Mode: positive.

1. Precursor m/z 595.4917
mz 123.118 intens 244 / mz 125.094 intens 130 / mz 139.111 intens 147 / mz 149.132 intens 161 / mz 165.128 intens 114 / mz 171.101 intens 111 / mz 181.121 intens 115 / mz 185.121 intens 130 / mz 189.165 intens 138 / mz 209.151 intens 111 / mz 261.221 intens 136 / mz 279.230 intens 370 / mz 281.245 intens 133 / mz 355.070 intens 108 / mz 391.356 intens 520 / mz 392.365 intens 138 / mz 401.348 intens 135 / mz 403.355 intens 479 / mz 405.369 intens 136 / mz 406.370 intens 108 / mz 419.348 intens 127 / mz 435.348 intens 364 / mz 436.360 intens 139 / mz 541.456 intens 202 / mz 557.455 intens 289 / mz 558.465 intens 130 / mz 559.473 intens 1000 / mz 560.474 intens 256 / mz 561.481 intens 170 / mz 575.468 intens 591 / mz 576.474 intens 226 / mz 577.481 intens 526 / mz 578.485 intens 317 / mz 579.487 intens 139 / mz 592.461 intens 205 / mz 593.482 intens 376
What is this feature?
Ion formula probably C36H67O6+. Retention time: 343 s.
Peak formulas, by exact mass: m/z 123.118 C9H15+; m/z 139.111 C9H15O+; m/z 149.132 C11H17+; m/z 165.128 C11H17O+; m/z 171.101 C9H15O3+; m/z 181.121 C11H17O2+; m/z 189.165 C14H21+; m/z 261.221 C18H29O+; m/z 279.230 C18H31O2+; m/z 281.245 C18H33O2+; m/z 391.356 C26H47O2+; m/z 403.355 C27H47O2+; m/z 405.369 C27H49O2+; m/z 419.348 C27H47O3+; m/z 435.348 C27H47O4+; m/z 559.473 C36H63O4+ (2 H2O lost); m/z 577.481 C36H65O5+ (H2O lost)

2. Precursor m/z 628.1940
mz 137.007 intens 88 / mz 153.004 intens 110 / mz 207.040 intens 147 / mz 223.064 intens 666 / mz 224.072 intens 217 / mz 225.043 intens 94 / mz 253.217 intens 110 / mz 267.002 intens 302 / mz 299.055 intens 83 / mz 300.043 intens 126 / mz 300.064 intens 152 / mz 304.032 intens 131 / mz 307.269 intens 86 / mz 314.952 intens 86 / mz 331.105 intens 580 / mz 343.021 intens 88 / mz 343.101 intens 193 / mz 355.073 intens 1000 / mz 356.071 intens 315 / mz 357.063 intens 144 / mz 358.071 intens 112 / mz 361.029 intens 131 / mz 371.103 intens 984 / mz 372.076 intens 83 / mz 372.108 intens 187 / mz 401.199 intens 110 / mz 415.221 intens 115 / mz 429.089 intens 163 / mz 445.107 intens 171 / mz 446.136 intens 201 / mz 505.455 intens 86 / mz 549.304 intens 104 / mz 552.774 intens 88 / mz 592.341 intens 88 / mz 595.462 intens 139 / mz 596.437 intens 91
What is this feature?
Ion formula probably C27H34NO16+. This scan alone may not settle the call. Retention time: 344 s.
Peak formulas, by exact mass: m/z 137.007 C3H5O6+; m/z 153.004 C3H5O7+; m/z 224.072 C14H10NO2+; m/z 299.055 C16H11O6+; m/z 300.064 C19H10NO3+; m/z 304.032 C10H10NO10+; m/z 331.105 C14H19O9+; m/z 343.101 C15H19O9+; m/z 355.073 C8H19O15+; m/z 356.071 C7H18NO15+; m/z 429.089 C14H21O15+

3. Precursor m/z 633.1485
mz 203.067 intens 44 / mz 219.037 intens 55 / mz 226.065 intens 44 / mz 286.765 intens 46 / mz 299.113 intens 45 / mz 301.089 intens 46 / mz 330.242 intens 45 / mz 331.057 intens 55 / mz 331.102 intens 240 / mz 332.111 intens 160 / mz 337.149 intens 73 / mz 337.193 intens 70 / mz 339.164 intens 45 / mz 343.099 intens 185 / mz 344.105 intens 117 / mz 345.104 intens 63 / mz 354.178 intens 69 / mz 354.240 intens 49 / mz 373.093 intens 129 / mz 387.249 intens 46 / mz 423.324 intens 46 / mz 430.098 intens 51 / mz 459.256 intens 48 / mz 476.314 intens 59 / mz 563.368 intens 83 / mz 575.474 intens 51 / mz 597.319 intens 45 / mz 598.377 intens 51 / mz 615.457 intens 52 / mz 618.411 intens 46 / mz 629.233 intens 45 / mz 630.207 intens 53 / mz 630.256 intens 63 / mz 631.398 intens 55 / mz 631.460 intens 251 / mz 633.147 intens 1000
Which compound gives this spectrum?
Ion formula probably C27H30NaO16+. This ion alone may not settle the call. Retention time: 344 s.
Peak formulas, by exact mass: m/z 203.067 C10H12NaO3+; m/z 219.037 C4H11O10+; m/z 345.104 C11H21O12+; m/z 633.147 C27H30NaO16+ precursor

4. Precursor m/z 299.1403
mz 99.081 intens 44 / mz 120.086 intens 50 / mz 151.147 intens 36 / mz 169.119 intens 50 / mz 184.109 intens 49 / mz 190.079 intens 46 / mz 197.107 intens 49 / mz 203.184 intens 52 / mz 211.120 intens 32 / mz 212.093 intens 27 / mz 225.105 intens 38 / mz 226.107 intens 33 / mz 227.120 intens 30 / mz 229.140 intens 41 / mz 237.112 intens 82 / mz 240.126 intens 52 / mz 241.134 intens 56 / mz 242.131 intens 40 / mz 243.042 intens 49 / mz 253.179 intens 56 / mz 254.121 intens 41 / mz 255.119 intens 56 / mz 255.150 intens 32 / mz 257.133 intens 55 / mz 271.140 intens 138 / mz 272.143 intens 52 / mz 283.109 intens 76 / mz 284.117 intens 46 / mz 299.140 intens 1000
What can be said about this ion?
Ion formula probably C17H19N2O3+. This scan alone may not settle the call. Retention time: 347 s.

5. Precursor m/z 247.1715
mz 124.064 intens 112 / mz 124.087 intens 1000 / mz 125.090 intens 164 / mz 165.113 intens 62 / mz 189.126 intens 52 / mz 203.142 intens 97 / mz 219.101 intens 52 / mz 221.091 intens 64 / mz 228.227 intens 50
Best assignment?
Ion formula probably C16H23O2+. This scan alone may not settle the call. Retention time: 349 s.
Peak formulas, by exact mass: m/z 189.126 C13H17O+ (C3H6O lost); m/z 203.142 C14H19O+ (C2H4O lost)

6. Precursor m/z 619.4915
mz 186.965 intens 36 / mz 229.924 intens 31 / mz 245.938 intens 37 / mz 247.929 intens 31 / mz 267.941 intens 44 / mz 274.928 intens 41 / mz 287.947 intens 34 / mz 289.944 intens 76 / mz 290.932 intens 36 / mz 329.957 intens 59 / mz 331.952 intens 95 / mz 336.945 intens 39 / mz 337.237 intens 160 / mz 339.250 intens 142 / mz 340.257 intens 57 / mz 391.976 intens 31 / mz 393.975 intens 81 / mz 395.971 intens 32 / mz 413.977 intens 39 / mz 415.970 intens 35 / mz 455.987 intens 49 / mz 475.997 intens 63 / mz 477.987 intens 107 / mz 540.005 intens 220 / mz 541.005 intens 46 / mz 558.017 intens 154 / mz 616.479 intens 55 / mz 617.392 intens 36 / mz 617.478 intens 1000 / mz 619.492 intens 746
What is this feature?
Ion formula probably C36H68NaO6+. This ion alone may not settle the call. Retention time: 351 s.

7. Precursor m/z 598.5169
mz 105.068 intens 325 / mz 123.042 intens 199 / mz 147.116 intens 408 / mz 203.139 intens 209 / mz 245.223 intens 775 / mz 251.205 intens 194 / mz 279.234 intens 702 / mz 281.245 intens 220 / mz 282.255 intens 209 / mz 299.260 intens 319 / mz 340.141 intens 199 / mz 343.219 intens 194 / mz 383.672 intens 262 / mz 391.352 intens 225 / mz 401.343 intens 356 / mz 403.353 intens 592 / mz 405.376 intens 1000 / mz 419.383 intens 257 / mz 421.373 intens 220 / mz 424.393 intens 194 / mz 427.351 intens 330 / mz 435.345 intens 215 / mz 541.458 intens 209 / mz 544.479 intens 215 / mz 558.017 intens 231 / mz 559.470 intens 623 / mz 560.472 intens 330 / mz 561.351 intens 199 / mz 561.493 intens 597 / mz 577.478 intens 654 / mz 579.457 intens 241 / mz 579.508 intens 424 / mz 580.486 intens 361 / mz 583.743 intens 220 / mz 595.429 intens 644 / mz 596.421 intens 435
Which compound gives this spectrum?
Ion formula probably C36H69O6+. The selected precursor is its M+1 isotope peak. Retention time: 351 s.

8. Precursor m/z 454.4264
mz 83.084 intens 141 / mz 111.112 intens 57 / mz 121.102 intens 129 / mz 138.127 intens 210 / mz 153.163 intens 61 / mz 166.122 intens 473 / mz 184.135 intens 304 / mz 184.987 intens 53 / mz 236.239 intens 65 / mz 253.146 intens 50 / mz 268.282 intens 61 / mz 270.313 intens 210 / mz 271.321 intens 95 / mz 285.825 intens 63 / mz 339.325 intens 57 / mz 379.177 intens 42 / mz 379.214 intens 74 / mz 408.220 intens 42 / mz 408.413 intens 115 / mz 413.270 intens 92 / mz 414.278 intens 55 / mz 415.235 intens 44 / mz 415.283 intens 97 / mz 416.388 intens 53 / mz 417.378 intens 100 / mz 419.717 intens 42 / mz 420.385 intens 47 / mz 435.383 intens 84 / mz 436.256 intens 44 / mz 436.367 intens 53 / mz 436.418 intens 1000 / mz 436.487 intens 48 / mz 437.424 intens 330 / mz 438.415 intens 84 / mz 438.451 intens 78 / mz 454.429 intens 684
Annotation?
Ion formula C28H56NO3+; adduct and structure open. This scan alone may not settle the call. Retention time: 352 s.
Peak formulas, by exact mass: m/z 83.084 C6H11+; m/z 121.102 C9H13+; m/z 138.127 C9H16N+; m/z 153.163 C11H21+; m/z 166.122 C10H16NO+; m/z 184.135 C10H18NO2+; m/z 236.239 C16H30N+; m/z 270.313 C18H40N+; m/z 339.325 C22H43O2+; m/z 420.385 C27H50NO2+ (CH6O lost); m/z 436.418 C28H54NO2+ (H2O lost); m/z 454.429 C28H56NO3+ precursor

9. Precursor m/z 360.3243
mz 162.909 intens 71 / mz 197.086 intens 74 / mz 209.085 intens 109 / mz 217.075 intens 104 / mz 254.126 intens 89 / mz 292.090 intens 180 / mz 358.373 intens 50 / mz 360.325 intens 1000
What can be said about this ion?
Ion formula C22H43NNaO+; adduct and structure open. This ion alone may not settle the call. Retention time: 356 s.

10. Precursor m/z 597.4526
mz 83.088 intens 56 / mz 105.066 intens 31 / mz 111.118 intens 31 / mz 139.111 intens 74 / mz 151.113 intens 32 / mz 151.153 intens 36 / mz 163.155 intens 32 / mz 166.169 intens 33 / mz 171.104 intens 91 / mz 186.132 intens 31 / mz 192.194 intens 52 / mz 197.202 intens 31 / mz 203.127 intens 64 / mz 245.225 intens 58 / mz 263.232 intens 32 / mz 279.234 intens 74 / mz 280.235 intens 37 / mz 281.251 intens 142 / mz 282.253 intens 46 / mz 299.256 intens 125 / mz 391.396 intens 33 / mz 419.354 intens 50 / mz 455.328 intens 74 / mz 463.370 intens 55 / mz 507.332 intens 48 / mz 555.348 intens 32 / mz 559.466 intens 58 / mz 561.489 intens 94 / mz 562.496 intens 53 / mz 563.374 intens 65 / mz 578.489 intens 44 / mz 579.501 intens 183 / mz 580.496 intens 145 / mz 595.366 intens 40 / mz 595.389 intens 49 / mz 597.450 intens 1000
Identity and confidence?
Small ions: 163.155 C6H19N4O+, 111.118 C8H15+. Retention time: 358 s.

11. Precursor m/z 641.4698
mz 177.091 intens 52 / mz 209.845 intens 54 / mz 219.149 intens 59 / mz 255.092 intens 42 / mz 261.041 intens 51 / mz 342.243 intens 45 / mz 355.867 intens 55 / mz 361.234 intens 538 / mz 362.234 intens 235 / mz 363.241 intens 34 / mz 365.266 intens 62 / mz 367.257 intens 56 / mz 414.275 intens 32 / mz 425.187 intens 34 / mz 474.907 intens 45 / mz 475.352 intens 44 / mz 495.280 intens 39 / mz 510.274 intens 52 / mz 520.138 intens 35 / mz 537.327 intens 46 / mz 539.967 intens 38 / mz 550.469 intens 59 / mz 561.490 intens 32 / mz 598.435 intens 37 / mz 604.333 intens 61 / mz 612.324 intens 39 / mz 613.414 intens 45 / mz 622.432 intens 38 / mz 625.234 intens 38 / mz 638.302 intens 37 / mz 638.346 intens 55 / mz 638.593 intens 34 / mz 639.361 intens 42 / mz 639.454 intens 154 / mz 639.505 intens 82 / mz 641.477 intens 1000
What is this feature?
Ion formula probably C40H65O6+. This scan alone may not settle the call. Retention time: 358 s.

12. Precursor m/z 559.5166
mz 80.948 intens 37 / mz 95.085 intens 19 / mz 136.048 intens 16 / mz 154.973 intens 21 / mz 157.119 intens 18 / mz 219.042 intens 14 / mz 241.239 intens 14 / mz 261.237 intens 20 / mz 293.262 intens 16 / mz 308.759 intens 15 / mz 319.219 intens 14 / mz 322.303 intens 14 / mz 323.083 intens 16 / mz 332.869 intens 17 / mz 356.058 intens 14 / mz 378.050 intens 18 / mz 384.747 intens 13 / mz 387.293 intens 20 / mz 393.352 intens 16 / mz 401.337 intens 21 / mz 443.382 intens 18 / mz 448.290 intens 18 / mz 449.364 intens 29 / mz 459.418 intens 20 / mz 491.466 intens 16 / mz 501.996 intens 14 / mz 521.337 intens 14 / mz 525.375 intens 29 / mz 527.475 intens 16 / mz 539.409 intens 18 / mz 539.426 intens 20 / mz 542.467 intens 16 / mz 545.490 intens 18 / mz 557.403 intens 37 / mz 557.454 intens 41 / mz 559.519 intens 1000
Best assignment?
Ion formula probably C34H68N2NaO2+. This ion alone may not settle the call. Retention time: 360 s.

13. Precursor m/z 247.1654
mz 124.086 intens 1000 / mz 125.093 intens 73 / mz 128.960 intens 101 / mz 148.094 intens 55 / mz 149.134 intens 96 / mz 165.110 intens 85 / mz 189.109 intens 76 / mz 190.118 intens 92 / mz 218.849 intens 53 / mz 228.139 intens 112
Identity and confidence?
Ion formula probably C12H19N6+. This scan alone may not settle the call. Retention time: 360 s.
Peak formulas, by exact mass: m/z 124.086 C6H10N3+

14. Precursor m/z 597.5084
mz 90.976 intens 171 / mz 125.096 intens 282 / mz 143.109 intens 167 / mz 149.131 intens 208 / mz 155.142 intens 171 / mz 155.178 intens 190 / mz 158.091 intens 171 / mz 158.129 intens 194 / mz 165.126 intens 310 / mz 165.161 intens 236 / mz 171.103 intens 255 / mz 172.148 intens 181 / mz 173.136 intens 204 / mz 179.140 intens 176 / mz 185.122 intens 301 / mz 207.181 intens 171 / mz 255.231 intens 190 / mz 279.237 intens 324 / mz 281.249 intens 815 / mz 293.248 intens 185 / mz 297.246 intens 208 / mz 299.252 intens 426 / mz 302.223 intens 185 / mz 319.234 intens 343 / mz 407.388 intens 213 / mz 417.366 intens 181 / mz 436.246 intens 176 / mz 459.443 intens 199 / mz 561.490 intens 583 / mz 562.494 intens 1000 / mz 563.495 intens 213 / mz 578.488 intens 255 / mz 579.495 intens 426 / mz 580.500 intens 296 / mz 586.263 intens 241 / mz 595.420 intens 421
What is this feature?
Ion formula probably C36H69O6+. Retention time: 361 s.
Peak formulas, by exact mass: m/z 125.096 C8H13O+; m/z 149.131 C11H17+; m/z 155.142 C10H19O+; m/z 155.178 C11H23+; m/z 165.126 C11H17O+; m/z 171.103 C9H15O3+; m/z 255.231 C16H31O2+; m/z 281.249 C18H33O2+; m/z 293.248 C19H33O2+; m/z 297.246 C18H33O3+; m/z 407.388 C27H51O2+; m/z 459.443 C28H59O4+; m/z 561.490 C36H65O4+ (2 H2O lost); m/z 579.495 C36H67O5+ (H2O lost)

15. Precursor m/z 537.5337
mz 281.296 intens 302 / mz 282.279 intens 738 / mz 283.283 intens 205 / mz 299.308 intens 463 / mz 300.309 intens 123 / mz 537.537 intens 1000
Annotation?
[M+H]+ of C34H68N2O2; a weak lead is N-[2-(hexadecanoylamino)ethyl]hexadecanamide, CCCCCCCCCCCCCCCC(=O)NCCNC(=O)CCCCCCCCCCCCCCC or something close to it. Likely class: Fatty Acyls. Retention time: 364 s.
Peak formulas, by exact mass: m/z 281.296 C18H37N2+; m/z 282.279 C18H36NO+; m/z 299.308 C18H39N2O+; m/z 537.537 C34H69N2O2+ precursor
Possible structures for C34H68N2O2 [M+H]+ (probability): N-[2-(hexadecanoylamino)ethyl]hexadecanamide, CCCCCCCCCCCCCCCC(=O)NCCNC(=O)CCCCCCCCCCCCCCC (0.66); other (0.34)

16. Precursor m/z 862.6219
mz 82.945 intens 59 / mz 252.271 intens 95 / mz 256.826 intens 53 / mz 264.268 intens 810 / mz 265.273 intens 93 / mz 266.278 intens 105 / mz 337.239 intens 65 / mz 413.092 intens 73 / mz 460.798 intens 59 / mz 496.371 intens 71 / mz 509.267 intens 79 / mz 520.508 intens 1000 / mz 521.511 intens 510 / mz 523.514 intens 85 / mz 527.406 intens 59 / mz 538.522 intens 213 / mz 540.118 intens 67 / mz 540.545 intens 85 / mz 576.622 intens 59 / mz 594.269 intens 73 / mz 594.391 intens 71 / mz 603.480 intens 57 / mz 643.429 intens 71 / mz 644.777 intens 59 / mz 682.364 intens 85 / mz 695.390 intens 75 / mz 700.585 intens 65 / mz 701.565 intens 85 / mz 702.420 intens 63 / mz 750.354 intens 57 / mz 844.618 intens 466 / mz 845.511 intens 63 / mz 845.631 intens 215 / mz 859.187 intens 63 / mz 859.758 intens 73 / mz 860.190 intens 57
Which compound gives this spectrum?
Likely the lipid Hex2Cer 34:1;O2 (C46H87NO13, [M+H]+). Retention time: 366 s.
Peak formulas, by exact mass: m/z 252.271 C17H34N+; m/z 264.268 C18H34N+; m/z 337.239 C20H33O4+; m/z 520.508 C34H66NO2+; m/z 538.522 C34H68NO3+; m/z 540.545 C38H70N+; m/z 594.391 C29H56NO11+; m/z 603.480 C34H67O8+; m/z 643.429 C31H63O13+; m/z 700.585 C44H78NO5+; m/z 844.618 C46H86NO12+ (H2O lost)

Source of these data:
Organism or sample type: Homo sapiens
Instrument: maXis
Preparation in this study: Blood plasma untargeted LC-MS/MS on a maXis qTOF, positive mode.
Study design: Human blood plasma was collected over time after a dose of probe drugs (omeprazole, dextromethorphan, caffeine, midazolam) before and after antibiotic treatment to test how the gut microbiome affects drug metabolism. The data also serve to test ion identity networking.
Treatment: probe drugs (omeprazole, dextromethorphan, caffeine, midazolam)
Material: blood plasma
Clinical group: after antibiotics
Method: LC-MS/MS positive mode maXis
Time: 300 min after dosing
Data set: INN - Drug Metabolism Blood
